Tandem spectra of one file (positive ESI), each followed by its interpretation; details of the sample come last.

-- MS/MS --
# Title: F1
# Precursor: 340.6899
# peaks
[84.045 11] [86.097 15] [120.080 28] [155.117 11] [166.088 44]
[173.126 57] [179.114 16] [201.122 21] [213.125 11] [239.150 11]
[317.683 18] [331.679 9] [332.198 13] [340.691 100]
Low-mass fragments fit 120.080 C8H10N+, 86.097 C5H12N+. RT 2.2 min.

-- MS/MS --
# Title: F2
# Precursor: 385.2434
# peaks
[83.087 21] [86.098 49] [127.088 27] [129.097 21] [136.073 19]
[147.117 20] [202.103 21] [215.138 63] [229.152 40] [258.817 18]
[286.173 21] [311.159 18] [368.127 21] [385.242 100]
The ion is C18H33N4O5+. This scan alone may not settle the call. RT 2.2 min.

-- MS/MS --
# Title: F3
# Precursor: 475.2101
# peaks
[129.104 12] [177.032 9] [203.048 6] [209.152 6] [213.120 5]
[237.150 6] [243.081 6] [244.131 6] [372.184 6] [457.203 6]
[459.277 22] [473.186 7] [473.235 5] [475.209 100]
No confident match or formula. RT 2.7 min.

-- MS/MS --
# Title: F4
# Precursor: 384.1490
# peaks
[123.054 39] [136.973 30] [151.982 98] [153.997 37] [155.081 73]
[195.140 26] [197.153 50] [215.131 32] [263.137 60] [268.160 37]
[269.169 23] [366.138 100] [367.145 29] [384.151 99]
Precursor loses H2O to 366.138. Low-mass fragments fit 155.081 C7H11N2O2+. RT 2.7 min.

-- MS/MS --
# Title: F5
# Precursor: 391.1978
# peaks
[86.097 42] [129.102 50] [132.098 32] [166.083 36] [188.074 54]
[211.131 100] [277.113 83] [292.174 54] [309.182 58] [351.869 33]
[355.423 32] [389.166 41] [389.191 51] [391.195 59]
Low-mass fragments fit 86.097 C5H12N+. RT 2.2 min.

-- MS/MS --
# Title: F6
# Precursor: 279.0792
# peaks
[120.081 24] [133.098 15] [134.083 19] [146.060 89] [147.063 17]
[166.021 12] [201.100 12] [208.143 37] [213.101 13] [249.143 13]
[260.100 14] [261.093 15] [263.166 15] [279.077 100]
Ion formula probably C13H15N2O3S+. RT 2.4 min.

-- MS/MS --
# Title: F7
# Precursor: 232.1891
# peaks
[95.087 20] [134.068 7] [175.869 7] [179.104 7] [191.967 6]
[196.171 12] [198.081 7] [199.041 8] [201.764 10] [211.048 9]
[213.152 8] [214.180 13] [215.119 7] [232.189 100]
No annotation. RT 2.6 min.

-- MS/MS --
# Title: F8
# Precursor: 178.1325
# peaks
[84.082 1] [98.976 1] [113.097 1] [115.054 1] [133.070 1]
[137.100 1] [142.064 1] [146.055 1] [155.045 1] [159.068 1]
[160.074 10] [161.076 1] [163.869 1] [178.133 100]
Not annotated. RT 2.0 min.

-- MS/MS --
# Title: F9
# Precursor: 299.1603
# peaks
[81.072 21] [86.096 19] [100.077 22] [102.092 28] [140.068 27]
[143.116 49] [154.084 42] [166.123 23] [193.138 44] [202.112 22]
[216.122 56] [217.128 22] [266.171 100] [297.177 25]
Low-mass fragments fit 166.123 C10H16NO+, 86.096 C5H12N+. RT 2.5 min.

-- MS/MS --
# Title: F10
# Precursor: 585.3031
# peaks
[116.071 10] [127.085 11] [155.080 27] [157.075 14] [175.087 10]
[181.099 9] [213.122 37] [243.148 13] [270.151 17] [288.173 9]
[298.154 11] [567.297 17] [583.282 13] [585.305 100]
Low-mass fragments fit 157.075 C10H9N2+, 116.071 C5H10NO2+. RT 2.7 min.

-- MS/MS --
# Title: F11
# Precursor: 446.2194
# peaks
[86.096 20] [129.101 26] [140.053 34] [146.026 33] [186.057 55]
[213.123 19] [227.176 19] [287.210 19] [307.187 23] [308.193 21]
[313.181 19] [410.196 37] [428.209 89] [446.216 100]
Precursor loses H2O to 428.209. Low-mass fragments fit 86.096 C5H12N+. RT 2.7 min.

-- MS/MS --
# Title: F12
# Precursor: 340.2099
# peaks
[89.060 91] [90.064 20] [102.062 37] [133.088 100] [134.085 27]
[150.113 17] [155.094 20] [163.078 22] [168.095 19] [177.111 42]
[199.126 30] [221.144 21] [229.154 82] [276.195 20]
Precursor loses CH2O2 + H2O to 276.195. Low-mass fragments fit 150.113 C6H16NO3+, 89.060 C4H9O2+. RT 3.3 min.

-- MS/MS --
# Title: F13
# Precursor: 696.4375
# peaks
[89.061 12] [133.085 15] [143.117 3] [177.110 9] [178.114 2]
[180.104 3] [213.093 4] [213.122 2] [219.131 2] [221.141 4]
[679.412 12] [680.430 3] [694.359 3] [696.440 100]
Ion formula probably C30H66NO16+. RT 3.3 min.

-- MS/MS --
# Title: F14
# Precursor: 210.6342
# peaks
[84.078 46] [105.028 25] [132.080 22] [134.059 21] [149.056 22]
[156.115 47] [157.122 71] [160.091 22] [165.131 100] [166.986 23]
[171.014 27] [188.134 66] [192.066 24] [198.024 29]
Not annotated. RT 2.1 min.

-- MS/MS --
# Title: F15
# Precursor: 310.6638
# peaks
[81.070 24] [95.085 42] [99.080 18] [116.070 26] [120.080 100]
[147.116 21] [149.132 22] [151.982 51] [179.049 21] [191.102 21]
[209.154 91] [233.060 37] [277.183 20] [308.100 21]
Low-mass fragments fit 99.080 C6H11O+, 95.085 C7H11+, 81.070 C6H9+. RT 2.8 min.

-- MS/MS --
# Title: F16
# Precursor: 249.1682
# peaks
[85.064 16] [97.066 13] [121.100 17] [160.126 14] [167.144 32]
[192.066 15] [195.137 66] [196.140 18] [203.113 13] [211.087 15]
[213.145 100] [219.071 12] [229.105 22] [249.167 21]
Precursor loses 3 H2O to 195.137. Low-mass fragments fit 121.100 C9H13+. RT 2.7 min.

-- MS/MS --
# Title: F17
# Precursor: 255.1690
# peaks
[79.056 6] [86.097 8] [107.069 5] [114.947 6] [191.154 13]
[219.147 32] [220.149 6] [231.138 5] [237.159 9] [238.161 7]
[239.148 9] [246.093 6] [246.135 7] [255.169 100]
Precursor loses H2O to 237.159, 2 H2O to 219.147, CH2O2 + H2O to 191.154. Low-mass fragments fit 107.069 C4H11O3+. RT 2.2 min.

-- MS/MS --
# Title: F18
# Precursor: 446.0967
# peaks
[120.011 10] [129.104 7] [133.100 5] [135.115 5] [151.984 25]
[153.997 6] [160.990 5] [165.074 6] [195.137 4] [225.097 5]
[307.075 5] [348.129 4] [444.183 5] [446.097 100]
Low-mass fragments fit 133.100 C10H13+. RT 2.9 min.

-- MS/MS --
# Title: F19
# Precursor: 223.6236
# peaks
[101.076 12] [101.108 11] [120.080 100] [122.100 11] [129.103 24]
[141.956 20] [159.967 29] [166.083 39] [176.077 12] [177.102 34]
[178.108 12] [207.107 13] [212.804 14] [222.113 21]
Not annotated. RT 1.8 min.

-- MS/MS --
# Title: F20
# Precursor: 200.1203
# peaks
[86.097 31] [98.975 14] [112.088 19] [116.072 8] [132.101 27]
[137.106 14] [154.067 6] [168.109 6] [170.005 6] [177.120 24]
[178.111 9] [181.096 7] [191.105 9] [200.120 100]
Low-mass fragments fit 137.106 C8H13N2+, 86.097 C5H12N+. RT 1.8 min.

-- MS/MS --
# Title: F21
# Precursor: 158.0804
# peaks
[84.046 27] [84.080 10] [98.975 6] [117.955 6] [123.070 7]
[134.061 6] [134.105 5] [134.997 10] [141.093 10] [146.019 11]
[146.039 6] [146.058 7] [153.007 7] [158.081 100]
Precursor loses C2H2O3 to 84.080. Low-mass fragments fit 84.080 C5H10N+. RT 2.0 min.

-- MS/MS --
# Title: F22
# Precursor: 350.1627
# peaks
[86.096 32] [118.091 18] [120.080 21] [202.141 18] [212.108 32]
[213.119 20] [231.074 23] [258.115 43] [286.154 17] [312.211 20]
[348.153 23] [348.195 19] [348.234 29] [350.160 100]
Low-mass fragments fit 120.080 C8H10N+, 86.096 C5H12N+. RT 2.6 min.

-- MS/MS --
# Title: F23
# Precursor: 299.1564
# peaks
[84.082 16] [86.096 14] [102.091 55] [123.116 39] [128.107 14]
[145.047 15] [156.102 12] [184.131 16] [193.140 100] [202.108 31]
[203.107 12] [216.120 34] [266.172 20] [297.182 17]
Low-mass fragments fit 128.107 C7H14NO+, 102.091 C5H12NO+, 86.096 C5H12N+. RT 2.6 min.

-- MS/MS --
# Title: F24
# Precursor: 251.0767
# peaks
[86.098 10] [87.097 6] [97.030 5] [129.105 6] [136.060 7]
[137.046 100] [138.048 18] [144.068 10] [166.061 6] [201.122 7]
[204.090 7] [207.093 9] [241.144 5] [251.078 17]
Ion formula probably C10H11N4O4+. (p = 0.68). RT 1.7 min.
Peak formulas, by exact mass: 137.046: C5H5N4O+ (loss of C5H6O3); 144.068: C9H8N2+•; 166.061: C7H8N3O2+ (loss of C3H3NO2); 251.078: C10H11N4O4+ (precursor)

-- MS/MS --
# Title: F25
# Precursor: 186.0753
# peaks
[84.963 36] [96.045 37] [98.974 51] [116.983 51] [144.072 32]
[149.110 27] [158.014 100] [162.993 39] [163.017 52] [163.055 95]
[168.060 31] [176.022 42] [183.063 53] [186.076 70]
Ion formula probably C8H12NO4+. This scan alone may not settle the call. Some main peaks are unassigned, so the spectrum may be mixed. RT 1.5 min.

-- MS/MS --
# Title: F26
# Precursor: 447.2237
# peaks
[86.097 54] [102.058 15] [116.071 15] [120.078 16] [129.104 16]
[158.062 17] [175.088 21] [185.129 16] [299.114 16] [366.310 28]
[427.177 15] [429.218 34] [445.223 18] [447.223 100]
Low-mass fragments fit 116.071 C5H10NO2+, 86.097 C5H12N+. RT 2.5 min.

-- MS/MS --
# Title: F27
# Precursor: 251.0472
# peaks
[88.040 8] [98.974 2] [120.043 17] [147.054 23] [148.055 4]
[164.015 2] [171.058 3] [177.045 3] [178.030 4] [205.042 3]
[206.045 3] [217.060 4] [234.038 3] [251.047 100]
Precursor loses H2S to 217.060, CH2O2 to 205.042. RT 2.1 min.

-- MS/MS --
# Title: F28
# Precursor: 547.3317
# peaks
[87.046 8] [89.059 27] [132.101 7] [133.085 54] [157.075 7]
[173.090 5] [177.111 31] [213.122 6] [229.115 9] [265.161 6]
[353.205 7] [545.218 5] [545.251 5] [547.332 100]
Ion formula probably C24H51O13+. This ion alone may not settle the call. (p = 0.63). RT 3.0 min.
Peak formulas, by exact mass: 89.059: C4H9O2+; 133.085: C6H13O3+; 177.111: C8H17O4+; 547.332: C24H51O13+ (precursor)

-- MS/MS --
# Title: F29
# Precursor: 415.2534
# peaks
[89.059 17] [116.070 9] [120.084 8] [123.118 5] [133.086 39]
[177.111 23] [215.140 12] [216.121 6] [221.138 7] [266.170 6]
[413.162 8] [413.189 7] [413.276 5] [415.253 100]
Tentatively Nonaethylene glycol, OCCOCCOCCOCCOCCOCCOCCOCCOCCO (C18H38O10, [M+H]+). RT 2.6 min.

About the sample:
Organism: Mus musculus
Instrument: maXis
Method: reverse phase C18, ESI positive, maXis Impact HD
Antibiotics: none
Health: obese only
Material: feces
Extract: ethanol-water (9:1)
Strain: C57Bl/6
Time: 6 months
Genotype: wild type
Treatment: high-fat diet
Study: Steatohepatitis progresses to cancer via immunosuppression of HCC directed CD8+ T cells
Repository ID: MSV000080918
